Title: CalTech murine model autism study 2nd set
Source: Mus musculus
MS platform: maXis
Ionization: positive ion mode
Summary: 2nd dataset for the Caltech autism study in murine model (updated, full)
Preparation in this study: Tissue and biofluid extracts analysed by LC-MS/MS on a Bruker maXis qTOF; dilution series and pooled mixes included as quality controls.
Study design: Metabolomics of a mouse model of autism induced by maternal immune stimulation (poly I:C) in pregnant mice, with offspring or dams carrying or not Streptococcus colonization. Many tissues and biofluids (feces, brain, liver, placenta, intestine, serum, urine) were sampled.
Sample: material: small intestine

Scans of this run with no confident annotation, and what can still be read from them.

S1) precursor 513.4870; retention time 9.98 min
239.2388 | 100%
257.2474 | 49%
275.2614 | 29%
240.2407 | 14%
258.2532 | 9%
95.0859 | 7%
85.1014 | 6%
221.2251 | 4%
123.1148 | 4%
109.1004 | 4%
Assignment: Best ion formula, uncertain: C32H65O4+. A better scan would help confirm this.

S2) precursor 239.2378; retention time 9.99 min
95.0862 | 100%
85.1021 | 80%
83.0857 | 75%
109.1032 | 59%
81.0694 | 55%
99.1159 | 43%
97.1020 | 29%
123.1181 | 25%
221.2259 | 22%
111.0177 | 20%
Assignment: Precursor loses H2O to 221.2259. Candidate ion formulas, none certain: C16H31O+ 0.95. Under C16H31O+: fragment formulas: 221.2259 C16H29+, 123.1181 C9H15+, 97.1020 C7H13+, 95.0862 C7H11+, 85.1021 C6H13+, 83.0857 C6H11+, 81.0694 C6H9+. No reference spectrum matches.

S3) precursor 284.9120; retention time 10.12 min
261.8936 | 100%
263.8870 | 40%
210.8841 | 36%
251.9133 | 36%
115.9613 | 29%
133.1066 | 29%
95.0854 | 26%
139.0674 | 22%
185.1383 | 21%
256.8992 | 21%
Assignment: Likely inorganic or metal-containing ion.

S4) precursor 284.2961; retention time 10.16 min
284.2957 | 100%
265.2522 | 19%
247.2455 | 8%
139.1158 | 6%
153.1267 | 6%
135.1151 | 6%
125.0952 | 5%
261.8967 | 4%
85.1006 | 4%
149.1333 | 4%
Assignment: Best ion formula, uncertain: C18H38NO+.

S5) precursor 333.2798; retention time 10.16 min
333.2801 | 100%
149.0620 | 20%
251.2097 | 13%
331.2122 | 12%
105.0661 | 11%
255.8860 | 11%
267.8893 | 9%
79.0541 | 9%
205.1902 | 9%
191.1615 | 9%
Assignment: Best ion formula, uncertain: C22H37O2+.

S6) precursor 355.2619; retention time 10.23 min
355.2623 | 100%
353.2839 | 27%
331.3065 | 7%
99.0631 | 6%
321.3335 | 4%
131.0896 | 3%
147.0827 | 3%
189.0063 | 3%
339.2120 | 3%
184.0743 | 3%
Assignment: Composition C22H36NaO2+; not identified further. This ion alone may not settle the call.

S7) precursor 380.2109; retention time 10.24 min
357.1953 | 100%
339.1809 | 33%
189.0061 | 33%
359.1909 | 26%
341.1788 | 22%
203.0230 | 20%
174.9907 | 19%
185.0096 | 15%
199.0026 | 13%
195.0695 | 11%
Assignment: Likely metal adduct ion.

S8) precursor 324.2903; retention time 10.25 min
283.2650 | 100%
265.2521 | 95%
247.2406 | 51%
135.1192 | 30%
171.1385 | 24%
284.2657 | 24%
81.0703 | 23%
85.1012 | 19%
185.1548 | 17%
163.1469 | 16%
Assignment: Composition C20H38NO2+; not identified further. A better scan would help confirm this.
Peaks: 81.0703 C6H9+ | 85.1012 C6H13+ | 171.1385 C10H19O2+ | 185.1548 C11H21O2+ | 265.2521 C18H33O+ (loss of C2H5NO) | 283.2650 C18H35O2+ (loss of C2H3N)

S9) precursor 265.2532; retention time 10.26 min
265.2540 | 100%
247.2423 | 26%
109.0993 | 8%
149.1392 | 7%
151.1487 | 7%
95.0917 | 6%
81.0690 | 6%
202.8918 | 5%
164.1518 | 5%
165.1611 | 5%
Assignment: Ion C18H33O+, likely [M+H-H2O]+ of C18H34O2; structure open.

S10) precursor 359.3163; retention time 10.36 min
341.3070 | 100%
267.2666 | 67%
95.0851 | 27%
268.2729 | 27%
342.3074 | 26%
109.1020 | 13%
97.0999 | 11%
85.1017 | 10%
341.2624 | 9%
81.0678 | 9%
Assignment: Probably MG 18:0, C21H42O4, as [M+H]+. A better scan would help confirm this.
Peaks: 85.1017 C6H13+ | 95.0851 C7H11+ | 109.1020 C8H13+ | 341.3070 C21H41O3+ (loss of H2O)

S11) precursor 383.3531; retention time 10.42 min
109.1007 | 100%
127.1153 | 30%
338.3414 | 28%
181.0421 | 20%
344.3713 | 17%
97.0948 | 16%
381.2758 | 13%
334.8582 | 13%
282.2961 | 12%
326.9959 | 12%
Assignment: Best ion formula, uncertain: C24H47O3+. Much of the strong signal is not assigned to this ion.

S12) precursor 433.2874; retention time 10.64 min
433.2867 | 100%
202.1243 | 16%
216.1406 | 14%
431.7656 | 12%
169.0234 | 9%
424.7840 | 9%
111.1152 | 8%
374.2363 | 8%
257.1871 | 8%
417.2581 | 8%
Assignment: Best ion formula, uncertain: C28H37N2O2+. A better scan would help confirm this.

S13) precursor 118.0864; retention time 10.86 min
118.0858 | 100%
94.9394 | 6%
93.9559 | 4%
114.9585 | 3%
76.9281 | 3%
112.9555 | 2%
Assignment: Best ion formula, uncertain: C5H12NO2+.

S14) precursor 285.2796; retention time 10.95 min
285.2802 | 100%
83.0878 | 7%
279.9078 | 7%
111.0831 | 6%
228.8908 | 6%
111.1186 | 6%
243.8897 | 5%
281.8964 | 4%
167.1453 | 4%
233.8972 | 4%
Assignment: Best ion formula, uncertain: C18H37O2+.

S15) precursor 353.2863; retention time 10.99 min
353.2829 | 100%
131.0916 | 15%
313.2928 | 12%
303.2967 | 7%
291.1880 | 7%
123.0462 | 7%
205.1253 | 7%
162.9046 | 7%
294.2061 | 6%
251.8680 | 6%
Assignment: Formula: undetermined. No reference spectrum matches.

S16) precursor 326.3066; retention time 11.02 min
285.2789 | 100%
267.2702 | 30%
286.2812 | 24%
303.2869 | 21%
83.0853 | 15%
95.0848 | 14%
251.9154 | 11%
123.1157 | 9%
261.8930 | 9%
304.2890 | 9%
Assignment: Composition C20H40NO2+; not identified further. A better scan would help confirm this.
Peaks: 83.0853 C6H11+ | 95.0848 C7H11+ | 285.2789 C18H37O2+ (loss of C2H3N)

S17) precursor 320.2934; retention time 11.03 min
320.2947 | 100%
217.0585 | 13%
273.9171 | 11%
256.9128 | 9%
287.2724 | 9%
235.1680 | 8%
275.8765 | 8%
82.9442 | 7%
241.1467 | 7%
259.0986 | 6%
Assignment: Composition C19H39NNaO+; not identified further. This ion alone may not settle the call.

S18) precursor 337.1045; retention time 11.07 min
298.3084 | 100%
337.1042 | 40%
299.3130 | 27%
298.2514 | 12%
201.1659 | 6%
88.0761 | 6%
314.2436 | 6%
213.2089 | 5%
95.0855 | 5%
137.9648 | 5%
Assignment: Fragments with one fitting formula: 95.0855 C7H11+, 88.0761 C4H10NO+. Formula: undetermined. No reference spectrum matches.

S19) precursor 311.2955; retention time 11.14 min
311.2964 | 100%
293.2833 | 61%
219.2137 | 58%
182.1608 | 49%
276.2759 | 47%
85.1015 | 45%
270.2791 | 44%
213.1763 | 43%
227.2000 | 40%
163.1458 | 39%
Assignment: Composition C20H39O2+; not identified further. Much of the strong signal is not assigned to this ion.

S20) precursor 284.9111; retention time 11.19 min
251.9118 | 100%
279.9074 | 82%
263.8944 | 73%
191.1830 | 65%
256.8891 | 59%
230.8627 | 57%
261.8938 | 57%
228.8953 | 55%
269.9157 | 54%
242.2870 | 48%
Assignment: Likely inorganic or metal-containing ion.

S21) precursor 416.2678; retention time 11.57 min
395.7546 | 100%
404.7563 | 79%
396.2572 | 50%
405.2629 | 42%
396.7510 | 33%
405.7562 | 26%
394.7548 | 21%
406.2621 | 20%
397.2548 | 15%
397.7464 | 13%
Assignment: Formula: undetermined. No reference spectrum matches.

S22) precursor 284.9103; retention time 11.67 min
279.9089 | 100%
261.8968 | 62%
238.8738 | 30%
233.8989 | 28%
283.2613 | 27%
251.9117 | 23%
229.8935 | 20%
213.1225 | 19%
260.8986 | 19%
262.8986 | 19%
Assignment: Likely inorganic or metal-containing ion.

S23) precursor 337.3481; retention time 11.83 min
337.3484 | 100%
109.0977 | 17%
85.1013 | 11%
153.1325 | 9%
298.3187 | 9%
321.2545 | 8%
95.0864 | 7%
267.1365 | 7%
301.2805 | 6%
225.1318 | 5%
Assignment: Fragments with one fitting formula: 95.0864 C7H11+, 85.1013 C6H13+. Formula: undetermined. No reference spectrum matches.

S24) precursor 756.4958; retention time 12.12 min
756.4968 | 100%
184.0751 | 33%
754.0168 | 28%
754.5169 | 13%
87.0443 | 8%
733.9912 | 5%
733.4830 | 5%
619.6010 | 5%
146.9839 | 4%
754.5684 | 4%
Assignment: Best ion formula, uncertain: C39H76KNO8P+. This ion alone may not settle the call.

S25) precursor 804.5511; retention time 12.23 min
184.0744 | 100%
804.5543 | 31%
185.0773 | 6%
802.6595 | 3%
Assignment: Composition C44H80NNaO8P+; not identified further. Class: Glycerophospholipids. A better scan would help confirm this.

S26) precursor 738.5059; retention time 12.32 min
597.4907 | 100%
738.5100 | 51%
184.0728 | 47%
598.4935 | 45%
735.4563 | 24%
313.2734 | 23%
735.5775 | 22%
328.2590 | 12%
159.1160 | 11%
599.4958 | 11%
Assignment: Best ion formula, uncertain: C41H73NO8P+. Class: Glycerophospholipids.
Peaks: 184.0728 C5H15NO4P+ | 313.2734 C19H37O3+ | 597.4907 C39H65O4+ | 738.5100 C41H73NO8P+ precursor

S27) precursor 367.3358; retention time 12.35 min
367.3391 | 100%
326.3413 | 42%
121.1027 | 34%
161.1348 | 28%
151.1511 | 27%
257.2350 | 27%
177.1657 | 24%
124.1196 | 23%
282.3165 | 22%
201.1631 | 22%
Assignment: Formula: undetermined. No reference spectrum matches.

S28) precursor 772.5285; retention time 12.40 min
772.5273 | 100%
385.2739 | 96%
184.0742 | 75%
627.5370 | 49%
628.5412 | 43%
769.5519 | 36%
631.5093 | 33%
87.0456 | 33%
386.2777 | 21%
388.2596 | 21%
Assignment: Best ion formula, uncertain: C45H75NO7P+.
Peaks: 184.0742 C5H15NO4P+ | 627.5370 C41H71O4+ | 628.5412 C41H72O4+• | 631.5093 C43H67O3+ | 772.5273 C45H75NO7P+ precursor

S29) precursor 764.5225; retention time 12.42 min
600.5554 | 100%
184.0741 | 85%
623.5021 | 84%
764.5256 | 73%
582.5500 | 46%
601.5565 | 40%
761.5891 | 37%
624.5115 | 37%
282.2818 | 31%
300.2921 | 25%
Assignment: Best ion formula, uncertain: C43H75NO8P+.

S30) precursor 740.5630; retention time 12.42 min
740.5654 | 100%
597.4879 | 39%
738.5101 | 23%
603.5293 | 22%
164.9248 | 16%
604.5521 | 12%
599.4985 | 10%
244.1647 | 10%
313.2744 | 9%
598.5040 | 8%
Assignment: Best ion formula, uncertain: C40H79NNaO9+. This ion alone may not settle the call.

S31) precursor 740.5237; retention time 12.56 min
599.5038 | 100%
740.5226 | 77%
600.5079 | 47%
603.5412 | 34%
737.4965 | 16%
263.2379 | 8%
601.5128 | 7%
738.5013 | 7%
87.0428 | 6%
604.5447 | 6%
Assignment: Composition C41H75NO8P+; not identified further. Class: Glycerophospholipids. A better scan would help confirm this.
Peaks: 263.2379 C18H31O+ | 599.5038 C39H67O4+ | 740.5226 C41H75NO8P+ precursor

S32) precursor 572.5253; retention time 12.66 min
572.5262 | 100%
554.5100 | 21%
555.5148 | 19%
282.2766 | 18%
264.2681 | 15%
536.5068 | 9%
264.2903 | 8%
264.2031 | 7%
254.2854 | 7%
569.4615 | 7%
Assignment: Best ion formula, uncertain: C34H70NO5+.

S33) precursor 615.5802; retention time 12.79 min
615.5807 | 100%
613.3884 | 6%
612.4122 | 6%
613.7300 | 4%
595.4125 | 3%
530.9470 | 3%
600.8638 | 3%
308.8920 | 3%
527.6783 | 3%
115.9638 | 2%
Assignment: Best ion formula, uncertain: C38H76N2NaO2+. This ion alone may not settle the call.

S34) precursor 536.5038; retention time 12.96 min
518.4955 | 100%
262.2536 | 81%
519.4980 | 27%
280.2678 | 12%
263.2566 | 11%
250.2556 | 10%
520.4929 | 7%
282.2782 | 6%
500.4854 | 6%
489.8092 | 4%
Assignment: Best ion formula, uncertain: C34H66NO3+. A better scan would help confirm this.
Peaks: 262.2536 C18H32N+ | 500.4854 C34H62NO+ (loss of 2 H2O) | 518.4955 C34H64NO2+ (loss of H2O)
